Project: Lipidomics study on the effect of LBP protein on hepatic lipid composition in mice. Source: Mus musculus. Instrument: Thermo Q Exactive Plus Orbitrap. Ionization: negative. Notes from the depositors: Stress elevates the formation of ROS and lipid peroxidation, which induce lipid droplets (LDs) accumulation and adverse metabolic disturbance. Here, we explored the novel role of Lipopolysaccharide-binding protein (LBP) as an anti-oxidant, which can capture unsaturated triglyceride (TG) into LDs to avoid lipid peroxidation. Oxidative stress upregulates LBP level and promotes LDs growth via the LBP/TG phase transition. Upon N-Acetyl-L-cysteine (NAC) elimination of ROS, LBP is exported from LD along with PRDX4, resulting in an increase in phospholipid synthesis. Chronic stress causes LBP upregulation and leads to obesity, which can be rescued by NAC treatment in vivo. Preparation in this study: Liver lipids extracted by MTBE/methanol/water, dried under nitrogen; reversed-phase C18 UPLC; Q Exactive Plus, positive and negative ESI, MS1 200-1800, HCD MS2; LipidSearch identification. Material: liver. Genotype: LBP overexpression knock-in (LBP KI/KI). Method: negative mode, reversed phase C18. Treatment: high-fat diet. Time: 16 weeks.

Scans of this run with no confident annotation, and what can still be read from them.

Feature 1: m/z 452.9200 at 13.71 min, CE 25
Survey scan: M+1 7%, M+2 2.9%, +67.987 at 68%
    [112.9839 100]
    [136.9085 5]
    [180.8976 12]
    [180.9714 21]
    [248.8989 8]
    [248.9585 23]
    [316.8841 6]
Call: Reads as inorganic or metal-containing ion. (p = 0.80)

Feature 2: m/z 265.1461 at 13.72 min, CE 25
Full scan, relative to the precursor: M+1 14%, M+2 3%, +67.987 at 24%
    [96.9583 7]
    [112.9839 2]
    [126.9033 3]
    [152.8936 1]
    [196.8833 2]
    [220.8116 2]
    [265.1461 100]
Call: Reads as inorganic or metal-containing ion. (p = 0.80)

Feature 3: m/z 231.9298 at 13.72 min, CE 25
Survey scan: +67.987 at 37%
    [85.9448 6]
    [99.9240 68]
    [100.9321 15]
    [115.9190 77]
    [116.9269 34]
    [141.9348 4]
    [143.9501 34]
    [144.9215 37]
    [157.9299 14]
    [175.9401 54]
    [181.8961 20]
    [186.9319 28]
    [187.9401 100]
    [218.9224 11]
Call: Reads as inorganic or metal-containing ion. (p = 0.80)

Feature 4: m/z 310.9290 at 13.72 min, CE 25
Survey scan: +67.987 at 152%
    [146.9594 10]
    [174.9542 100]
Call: Reads as inorganic or metal-containing ion. (p = 0.80)

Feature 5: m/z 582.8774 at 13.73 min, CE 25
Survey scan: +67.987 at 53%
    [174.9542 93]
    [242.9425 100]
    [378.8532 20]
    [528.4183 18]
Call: Reads as inorganic or metal-containing ion. A better scan would help confirm this. (p = 0.78)

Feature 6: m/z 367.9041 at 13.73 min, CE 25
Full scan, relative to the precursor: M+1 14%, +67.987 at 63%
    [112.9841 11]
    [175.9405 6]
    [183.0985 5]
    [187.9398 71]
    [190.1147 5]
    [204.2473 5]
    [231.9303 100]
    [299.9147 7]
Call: Reads as inorganic or metal-containing ion. (p = 0.80)

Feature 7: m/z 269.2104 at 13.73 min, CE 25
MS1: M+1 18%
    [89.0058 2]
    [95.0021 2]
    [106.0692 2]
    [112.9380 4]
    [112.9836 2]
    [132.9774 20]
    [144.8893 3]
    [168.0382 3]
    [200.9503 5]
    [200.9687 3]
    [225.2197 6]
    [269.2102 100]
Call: Tentative composition C16H29O3-. A better scan would help confirm this.

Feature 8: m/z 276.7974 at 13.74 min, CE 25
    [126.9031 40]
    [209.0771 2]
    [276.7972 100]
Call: Reads as inorganic or metal-containing ion. A better scan would help confirm this. (p = 0.78)
